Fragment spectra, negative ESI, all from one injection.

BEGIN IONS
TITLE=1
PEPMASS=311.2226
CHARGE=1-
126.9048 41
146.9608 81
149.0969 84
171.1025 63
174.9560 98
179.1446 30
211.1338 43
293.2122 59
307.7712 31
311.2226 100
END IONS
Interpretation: Ion formula C18H31O4-; adduct and structure open. It comes off at 811 s. CE 30.

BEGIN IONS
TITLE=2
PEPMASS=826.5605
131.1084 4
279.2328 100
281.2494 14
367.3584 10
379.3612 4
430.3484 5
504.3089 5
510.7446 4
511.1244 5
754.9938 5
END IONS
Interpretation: A weak lead: PC 36:4, C44H80NO8P, [M+HCOO]-. (p = 0.68). It comes off at 812 s. CE 30.
Annotated peaks: 131.1084 C7H15O2-; 279.2328 C18H31O2-; 281.2494 C18H33O2-; 367.3584 C24H47O2-; 430.3484 C31H44N-; 504.3089 C25H47NO7P-

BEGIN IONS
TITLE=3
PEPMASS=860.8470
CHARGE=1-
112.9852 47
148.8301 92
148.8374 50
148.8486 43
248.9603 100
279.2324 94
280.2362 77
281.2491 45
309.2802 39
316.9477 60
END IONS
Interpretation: Reads as salt cluster ion (C13H13O26Na12-). (p = 0.52). It comes off at 812 s. CE 30.

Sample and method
Organism or sample type: Helicoverpa armigera
Mass spectrometer: Thermo Fusion Tribrid Orbitrap
Method: negative mode
Time: early response (0.5-6 h)
Treatment: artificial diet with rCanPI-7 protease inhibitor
Material: whole larvae
Medium: artificial diet
This injection: sample source: Early
Dataset: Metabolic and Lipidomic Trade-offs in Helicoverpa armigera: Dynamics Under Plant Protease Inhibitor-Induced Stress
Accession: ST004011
